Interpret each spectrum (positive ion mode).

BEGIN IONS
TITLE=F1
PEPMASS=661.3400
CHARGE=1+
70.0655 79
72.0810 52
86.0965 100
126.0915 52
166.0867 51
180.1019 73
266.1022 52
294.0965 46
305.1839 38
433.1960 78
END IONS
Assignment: Best ion formula, uncertain: C33H49N4O10+. This scan alone may not settle the call. Estimated probability 0.50. tR 190 s.
Annotated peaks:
70.0655: C4H8N+
72.0810: C4H10N+
86.0965: C5H12N+
126.0915: C7H12NO+
166.0867: C9H12NO2+
180.1019: C10H14NO2+
266.1022: C13H16NO5+
294.0965: C14H16NO6+

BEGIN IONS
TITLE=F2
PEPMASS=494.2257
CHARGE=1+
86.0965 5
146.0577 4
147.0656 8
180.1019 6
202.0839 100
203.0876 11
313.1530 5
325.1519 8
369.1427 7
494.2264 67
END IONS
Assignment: Best ion formula, uncertain: C22H32N5O8+. The call may need more than this one scan. Estimated probability 0.59. tR 192 s.
Annotated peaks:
86.0965: C5H12N+
180.1019: C10H14NO2+
325.1519: C14H21N4O5+ (loss of C8H11NO3)
494.2264: C22H32N5O8+ precursor
Chance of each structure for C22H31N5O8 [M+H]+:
10% CC(C)C(NC(=O)C(N)Cc1ccccc1)C(=O)NC(CC(N)=O)C(=O)NC(CC(=O)O)C(=O)O (in silico)
90% not listed

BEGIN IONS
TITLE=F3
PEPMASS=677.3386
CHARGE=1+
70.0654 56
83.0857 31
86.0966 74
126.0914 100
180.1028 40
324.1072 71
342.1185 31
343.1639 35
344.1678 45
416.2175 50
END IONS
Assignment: Small ions: 86.0966 C5H12N+, 83.0857 C6H11+, 70.0654 C4H8N+. Possible markers: 86.0966 (leucine or isoleucine immonium), 70.0654 (proline immonium). No formula scored well. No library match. tR 193 s.

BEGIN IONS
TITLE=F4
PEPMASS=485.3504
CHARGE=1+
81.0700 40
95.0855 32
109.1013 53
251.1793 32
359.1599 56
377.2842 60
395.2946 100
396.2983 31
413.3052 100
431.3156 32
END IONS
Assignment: Small ions: 109.1013 C8H13+, 95.0855 C7H11+, 81.0700 C6H9+. No formula scored well. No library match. tR 192 s.

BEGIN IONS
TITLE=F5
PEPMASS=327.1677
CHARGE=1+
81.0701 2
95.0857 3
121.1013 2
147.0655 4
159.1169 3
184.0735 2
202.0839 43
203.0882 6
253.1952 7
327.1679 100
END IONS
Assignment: Small ions: 159.1169 C12H15+, 95.0857 C7H11+. No formula scored well. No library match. tR 201 s.

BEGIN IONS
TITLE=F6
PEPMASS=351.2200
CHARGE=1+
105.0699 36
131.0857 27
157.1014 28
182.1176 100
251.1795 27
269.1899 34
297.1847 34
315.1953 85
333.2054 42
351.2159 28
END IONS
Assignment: Best ion formula, uncertain: C20H31O5+. Estimated probability 0.80. tR 193 s.
Annotated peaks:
105.0699: C8H9+
131.0857: C10H11+
157.1014: C12H13+ (loss of C8H18O5)
251.1795: C19H23+ (loss of CH8O5)
269.1899: C19H25O+ (loss of CH6O4)
297.1847: C20H25O2+ (loss of 3 H2O)
315.1953: C20H27O3+ (loss of 2 H2O)
333.2054: C20H29O4+ (loss of H2O)
351.2159: C20H31O5+ precursor

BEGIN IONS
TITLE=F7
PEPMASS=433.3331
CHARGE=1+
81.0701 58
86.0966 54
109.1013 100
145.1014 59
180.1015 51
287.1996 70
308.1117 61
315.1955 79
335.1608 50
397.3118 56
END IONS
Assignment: Losses from the precursor: 2 H2O to 397.3118. Small ions: 145.1014 C11H13+, 109.1013 C8H13+, 86.0966 C5H12N+, 81.0701 C6H9+. Possible markers: 86.0966 (leucine or isoleucine immonium). No formula scored well. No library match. tR 185 s.

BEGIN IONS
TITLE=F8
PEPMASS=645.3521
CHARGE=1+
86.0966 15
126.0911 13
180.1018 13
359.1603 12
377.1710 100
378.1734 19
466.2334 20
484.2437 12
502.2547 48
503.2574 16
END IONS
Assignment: Ion C33H49N4O9+, likely [M+H]+ of C33H48N4O9; structure open. Estimated probability 0.76. tR 189 s.
Annotated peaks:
86.0966: C5H12N+
126.0911: C7H12NO+
180.1018: C10H14NO2+
359.1603: C19H23N2O5+
377.1710: C19H25N2O6+
466.2334: C26H32N3O5+ (loss of C7H17NO4)
484.2437: C26H34N3O6+ (loss of C7H15NO3)
502.2547: C26H36N3O7+ (loss of C7H13NO2)

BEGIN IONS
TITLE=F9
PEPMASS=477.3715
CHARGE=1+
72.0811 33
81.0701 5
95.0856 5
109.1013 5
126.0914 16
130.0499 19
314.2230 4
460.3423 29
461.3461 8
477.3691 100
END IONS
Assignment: Ion C28H49N2O4+, likely [M+H]+ of C28H48N2O4; structure open. Estimated probability 0.82. tR 191 s.
Annotated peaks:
72.0811: C4H10N+
81.0701: C6H9+
95.0856: C7H11+
109.1013: C8H13+
126.0914: C7H12NO+
130.0499: C5H8NO3+
314.2230: C21H30O2+•
460.3423: C28H46NO4+ (loss of NH3)
477.3691: C28H49N2O4+ precursor
Chance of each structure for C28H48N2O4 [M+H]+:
11% CC(CCC(=O)NCCCCN)C1CCC2C3C(=O)C(O)C4CC(O)CCC4(C)C3CCC12C (in silico)
3% CC(CCC(=O)NCCCCN)C1CCC2C3C(=O)CC4CC(O)CCC4(C)C3CC(O)C12C (in silico)
86% not listed

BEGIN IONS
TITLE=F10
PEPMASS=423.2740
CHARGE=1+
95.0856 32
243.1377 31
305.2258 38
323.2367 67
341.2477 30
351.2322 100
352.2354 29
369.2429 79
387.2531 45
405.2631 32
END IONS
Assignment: Losses from the precursor: H2O to 405.2631, 2 H2O to 387.2531, 3 H2O to 369.2429. Small ions: 95.0856 C7H11+. No formula scored well. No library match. tR 196 s.

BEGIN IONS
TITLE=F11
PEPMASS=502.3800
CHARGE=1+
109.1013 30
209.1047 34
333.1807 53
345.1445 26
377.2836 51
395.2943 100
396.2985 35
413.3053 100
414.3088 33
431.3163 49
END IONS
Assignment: Small ions: 109.1013 C8H13+. No formula scored well. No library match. tR 192 s.

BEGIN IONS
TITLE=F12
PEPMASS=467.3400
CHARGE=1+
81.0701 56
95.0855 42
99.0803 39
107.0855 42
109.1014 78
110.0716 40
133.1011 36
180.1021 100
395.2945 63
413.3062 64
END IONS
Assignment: Small ions: 133.1011 C10H13+, 109.1014 C8H13+, 107.0855 C8H11+, 95.0855 C7H11+, 81.0701 C6H9+. No formula scored well. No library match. tR 193 s.

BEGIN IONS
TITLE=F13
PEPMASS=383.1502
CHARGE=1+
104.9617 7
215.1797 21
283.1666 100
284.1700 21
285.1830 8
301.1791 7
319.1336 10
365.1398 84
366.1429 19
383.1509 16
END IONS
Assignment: Best ion formula, uncertain: C17H28NaO6S+. Estimated probability 0.64. tR 186 s.
Annotated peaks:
104.9617: H2NaO3S+
215.1797: C16H23+ (loss of CH5NaO6S)
285.1830: C17H26NaO2+ (loss of H2O4S)
301.1791: C17H26NaO3+ (loss of H2O3S)
319.1336: C16H24NaO3S+ (loss of CH2O2 + H2O)
365.1398: C17H26NaO5S+ (loss of H2O)
383.1509: C17H28NaO6S+ precursor

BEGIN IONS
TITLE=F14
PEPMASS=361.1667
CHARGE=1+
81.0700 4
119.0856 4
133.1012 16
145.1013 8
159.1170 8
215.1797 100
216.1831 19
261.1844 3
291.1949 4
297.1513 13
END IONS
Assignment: Best ion formula, uncertain: C20H25O6+. Estimated probability 0.74. tR 185 s.
Annotated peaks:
133.1012: C10H13+
145.1013: C11H13+
159.1170: C12H15+
215.1797: C16H23+ (loss of C4H2O6)

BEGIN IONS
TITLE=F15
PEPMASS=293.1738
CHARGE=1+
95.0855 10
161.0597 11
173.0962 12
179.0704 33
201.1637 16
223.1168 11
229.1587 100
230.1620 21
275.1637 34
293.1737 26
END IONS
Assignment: Best ion formula, uncertain: C17H25O4+. Estimated probability 0.80. tR 191 s.
Annotated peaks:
95.0855: C7H11+ (loss of C10H14O4)
161.0597: C10H9O2+ (loss of C7H16O2)
173.0962: C12H13O+ (loss of C5H12O3)
179.0704: C10H11O3+ (loss of C7H14O)
201.1637: C15H21+ (loss of C2H4O4)
229.1587: C16H21O+ (loss of CH2O2 + H2O)
275.1637: C17H23O3+ (loss of H2O)
293.1737: C17H25O4+ precursor

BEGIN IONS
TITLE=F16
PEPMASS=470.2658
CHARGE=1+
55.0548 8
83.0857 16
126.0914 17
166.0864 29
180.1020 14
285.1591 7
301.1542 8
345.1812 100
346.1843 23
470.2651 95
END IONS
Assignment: Small ions: 83.0857 C6H11+, 55.0548 C4H7+. Tentative formulas, best first: C26H36N3O5+ (92% of fragment height). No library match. tR 184 s.

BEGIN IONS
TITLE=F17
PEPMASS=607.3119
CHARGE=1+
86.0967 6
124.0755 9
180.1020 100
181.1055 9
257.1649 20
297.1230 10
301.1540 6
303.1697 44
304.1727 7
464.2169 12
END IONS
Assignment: Ion C33H43N4O7+, likely [M+H]+ of C33H42N4O7; structure open. Estimated probability 0.90. tR 200 s.
Annotated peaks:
86.0967: C5H12N+
124.0755: C7H10NO+
180.1020: C10H14NO2+
257.1649: C16H21N2O+
297.1230: C17H17N2O3+
301.1540: C17H21N2O3+
303.1697: C17H23N2O3+
464.2169: C26H30N3O5+ (loss of C7H13NO2)

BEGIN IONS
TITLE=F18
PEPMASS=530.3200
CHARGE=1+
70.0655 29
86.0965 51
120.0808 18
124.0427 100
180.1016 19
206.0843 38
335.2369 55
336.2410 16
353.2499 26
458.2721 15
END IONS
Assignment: Small ions: 120.0808 C8H10N+, 86.0965 C5H12N+, 70.0655 C4H8N+. Possible markers: 120.0808 (phenylalanine immonium), 86.0965 (leucine or isoleucine immonium), 70.0655 (proline immonium). No formula scored well. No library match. tR 190 s.

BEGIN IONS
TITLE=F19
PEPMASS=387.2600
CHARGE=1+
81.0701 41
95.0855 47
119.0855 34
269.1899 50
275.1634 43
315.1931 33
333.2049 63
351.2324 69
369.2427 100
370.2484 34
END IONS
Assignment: Small ions: 119.0855 C9H11+, 95.0855 C7H11+, 81.0701 C6H9+. No formula scored well. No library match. tR 200 s.

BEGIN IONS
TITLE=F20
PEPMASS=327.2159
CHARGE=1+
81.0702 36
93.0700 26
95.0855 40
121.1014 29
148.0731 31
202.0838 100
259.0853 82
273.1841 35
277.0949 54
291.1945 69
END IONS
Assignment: Ion C18H31O5+, likely [M+H]+ of C18H30O5; structure open. Estimated probability 0.82. tR 190 s.
Annotated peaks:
81.0702: C6H9+
93.0700: C7H9+
95.0855: C7H11+
121.1014: C9H13+
273.1841: C18H25O2+ (loss of 3 H2O)
291.1945: C18H27O3+ (loss of 2 H2O)

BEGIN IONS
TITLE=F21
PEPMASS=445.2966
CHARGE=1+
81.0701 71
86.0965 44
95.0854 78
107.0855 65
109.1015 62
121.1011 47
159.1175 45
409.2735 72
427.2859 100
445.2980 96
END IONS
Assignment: Losses from the precursor: H2O to 427.2859. Small ions: 159.1175 C12H15+, 121.1011 C9H13+, 109.1015 C8H13+, 107.0855 C8H11+, 95.0854 C7H11+, 86.0965 C5H12N+, 81.0701 C6H9+. Possible markers: 86.0965 (leucine or isoleucine immonium). No formula scored well. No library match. tR 192 s.

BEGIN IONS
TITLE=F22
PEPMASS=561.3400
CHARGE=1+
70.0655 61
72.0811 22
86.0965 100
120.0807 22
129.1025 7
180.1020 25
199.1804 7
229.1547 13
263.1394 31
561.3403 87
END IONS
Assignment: Small ions: 120.0807 C8H10N+, 86.0965 C5H12N+, 72.0811 C4H10N+, 70.0655 C4H8N+. Possible markers: 120.0807 (phenylalanine immonium), 86.0965 (leucine or isoleucine immonium), 70.0655 (proline immonium). No formula scored well. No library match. tR 190 s.

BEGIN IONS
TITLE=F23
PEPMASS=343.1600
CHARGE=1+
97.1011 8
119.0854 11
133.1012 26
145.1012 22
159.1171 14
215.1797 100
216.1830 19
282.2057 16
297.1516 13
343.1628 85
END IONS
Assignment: Small ions: 133.1012 C10H13+, 119.0854 C9H11+, 97.1011 C7H13+. No formula scored well. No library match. tR 187 s.

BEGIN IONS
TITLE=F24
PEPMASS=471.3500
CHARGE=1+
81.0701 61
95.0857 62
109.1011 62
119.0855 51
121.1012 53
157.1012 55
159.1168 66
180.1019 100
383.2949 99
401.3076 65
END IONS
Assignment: Small ions: 159.1168 C12H15+, 157.1012 C12H13+, 121.1012 C9H13+, 119.0855 C9H11+, 109.1011 C8H13+, 95.0857 C7H11+, 81.0701 C6H9+. No formula scored well. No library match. tR 201 s.

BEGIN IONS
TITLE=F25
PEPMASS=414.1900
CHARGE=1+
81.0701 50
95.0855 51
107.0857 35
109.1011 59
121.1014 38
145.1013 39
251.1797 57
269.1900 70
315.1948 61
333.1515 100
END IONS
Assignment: Small ions: 145.1013 C11H13+, 121.1014 C9H13+, 109.1011 C8H13+, 107.0857 C8H11+, 95.0855 C7H11+, 81.0701 C6H9+. No formula scored well. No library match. tR 191 s.

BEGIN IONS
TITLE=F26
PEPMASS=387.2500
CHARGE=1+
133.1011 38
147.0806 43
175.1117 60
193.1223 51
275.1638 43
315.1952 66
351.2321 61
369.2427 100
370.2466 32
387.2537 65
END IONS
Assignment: Small ions: 133.1011 C10H13+. No formula scored well. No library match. tR 188 s.

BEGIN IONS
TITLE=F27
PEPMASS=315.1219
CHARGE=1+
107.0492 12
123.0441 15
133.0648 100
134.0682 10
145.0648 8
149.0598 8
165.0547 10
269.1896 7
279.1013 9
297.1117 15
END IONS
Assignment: [M+H]+ of C18H18O5; a weak lead is 6-Hydroxyenterolactone, O=C1OCC(Cc2cccc(O)c2)C1Cc1cc(O)ccc1O or something close to it. Estimated probability 0.52. tR 184 s.
Annotated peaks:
107.0492: C7H7O+
123.0441: C7H7O2+ (loss of C11H12O3)
133.0648: C9H9O+ (loss of C9H10O4)
145.0648: C10H9O+ (loss of C8H10O4)
149.0598: C9H9O2+ (loss of C9H10O3)
165.0547: C9H9O3+ (loss of C9H10O2)
279.1013: C18H15O3+ (loss of 2 H2O)
297.1117: C18H17O4+ (loss of H2O)
Chance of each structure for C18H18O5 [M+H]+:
26% 5-Hydroxyenterolactone, O=C1OCC(Cc2cccc(O)c2)C1Cc1cc(O)cc(O)c1
10% 4'-Hydroxyenterolactone, O=C1OCC(Cc2ccc(O)c(O)c2)C1Cc1cccc(O)c1
8% 4-Hydroxyenterolactone, O=C1OCC(Cc2cccc(O)c2)C1Cc1ccc(O)c(O)c1
4% 6'-Hydroxyenterolactone, O=C1OCC(Cc2cc(O)ccc2O)C1Cc1cccc(O)c1
4% 6-Hydroxyenterolactone, O=C1OCC(Cc2cccc(O)c2)C1Cc1cc(O)ccc1O
48% not listed

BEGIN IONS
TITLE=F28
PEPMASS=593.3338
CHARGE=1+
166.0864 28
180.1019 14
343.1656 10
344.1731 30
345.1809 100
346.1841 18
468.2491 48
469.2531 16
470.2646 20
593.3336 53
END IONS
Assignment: [M+H]+ of C33H44N4O6; best candidate, uncertain: Urobilinogen, CCC1=C(C)C(Cc2[nH]c(Cc3[nH]c(CC4NC(=O)C(C)=C4CC)c(C)c3CCC(=O)O)c(CCC(=O)O)c2C)NC1=O. Estimated probability 0.53. tR 194 s.
Annotated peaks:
166.0864: C9H12NO2+
180.1019: C10H14NO2+
343.1656: C19H23N2O4+
344.1731: C19H24N2O4+•
345.1809: C19H25N2O4+
468.2491: C26H34N3O5+ (loss of C7H11NO)
470.2646: C26H36N3O5+ (loss of C7H9NO)
593.3336: C33H45N4O6+ precursor
Chance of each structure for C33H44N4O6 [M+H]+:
53% Urobilinogen, CCC1=C(C)C(Cc2[nH]c(Cc3[nH]c(CC4NC(=O)C(C)=C4CC)c(C)c3CCC(=O)O)c(CCC(=O)O)c2C)NC1=O
47% not listed

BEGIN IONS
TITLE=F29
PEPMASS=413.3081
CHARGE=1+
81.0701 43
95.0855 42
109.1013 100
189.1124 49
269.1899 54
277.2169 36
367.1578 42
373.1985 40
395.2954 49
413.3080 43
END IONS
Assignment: Small ions: 109.1013 C8H13+, 95.0855 C7H11+, 81.0701 C6H9+. No formula scored well. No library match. tR 193 s.

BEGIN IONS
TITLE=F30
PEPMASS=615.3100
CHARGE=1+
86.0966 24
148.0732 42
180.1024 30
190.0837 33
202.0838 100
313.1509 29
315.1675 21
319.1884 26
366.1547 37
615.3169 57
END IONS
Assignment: [M+Na]+ of C33H44N4O6; best candidate, uncertain: Urobilinogen, CCC1=C(C)C(Cc2[nH]c(Cc3[nH]c(CC4NC(=O)C(C)=C4CC)c(C)c3CCC(=O)O)c(CCC(=O)O)c2C)NC1=O. Class: Tetrapyrroles and derivatives. Estimated probability 0.61. tR 195 s.
Annotated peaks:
86.0966: C5H12N+
148.0732: C7H11NNaO+
180.1024: C10H14NO2+
190.0837: C9H13NNaO2+
202.0838: C10H13NNaO2+
615.3169: C33H44N4NaO6+ precursor
Chance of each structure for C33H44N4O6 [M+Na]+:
61% Urobilinogen, CCC1=C(C)C(Cc2[nH]c(Cc3[nH]c(CC4NC(=O)C(C)=C4CC)c(C)c3CCC(=O)O)c(CCC(=O)O)c2C)NC1=O
4% CCC1=C(C)C(Cc2[nH]c(Cc3[nH]c(CC4NC(=O)C(CC)=C4C)c(C)c3CCC(=O)O)c(CCC(=O)O)c2C)NC1=O
35% not listed

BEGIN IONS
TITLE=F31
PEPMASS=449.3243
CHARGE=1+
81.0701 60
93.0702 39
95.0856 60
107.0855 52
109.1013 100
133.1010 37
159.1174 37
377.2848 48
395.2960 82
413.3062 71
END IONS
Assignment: Small ions: 159.1174 C12H15+, 133.1010 C10H13+, 109.1013 C8H13+, 107.0855 C8H11+, 95.0856 C7H11+, 93.0702 C7H9+, 81.0701 C6H9+. No formula scored well. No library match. tR 195 s.

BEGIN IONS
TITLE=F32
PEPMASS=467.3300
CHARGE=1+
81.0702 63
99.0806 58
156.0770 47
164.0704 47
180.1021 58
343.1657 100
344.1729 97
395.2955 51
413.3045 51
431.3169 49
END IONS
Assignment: Small ions: 81.0702 C6H9+. No formula scored well. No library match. tR 188 s.

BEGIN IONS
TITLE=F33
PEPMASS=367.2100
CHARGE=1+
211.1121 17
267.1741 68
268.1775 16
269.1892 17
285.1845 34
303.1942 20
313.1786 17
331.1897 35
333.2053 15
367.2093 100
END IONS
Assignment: Ion C20H31O6+, likely [M+H]+ of C20H30O6; structure open. This scan alone may not settle the call. Estimated probability 0.74. tR 195 s.
Annotated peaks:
267.1741: C19H23O+ (loss of CH8O5)
269.1892: C19H25O+ (loss of CH6O5)
285.1845: C19H25O2+ (loss of CH6O4)
303.1942: C19H27O3+ (loss of CH2O2 + H2O)
313.1786: C20H25O3+ (loss of 3 H2O)
331.1897: C20H27O4+ (loss of 2 H2O)
367.2093: C20H31O6+ precursor

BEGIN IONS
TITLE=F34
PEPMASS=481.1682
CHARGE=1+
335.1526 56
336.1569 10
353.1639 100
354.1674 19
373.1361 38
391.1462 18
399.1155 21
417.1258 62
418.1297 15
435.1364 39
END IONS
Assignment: No formula scored well. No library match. tR 186 s.

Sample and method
Sample origin: Rattus norvegicus
Acquired on: Q Exactive
This injection: material: feces
Project: ONR RatStudy
Keywords: Sleep Deprivation
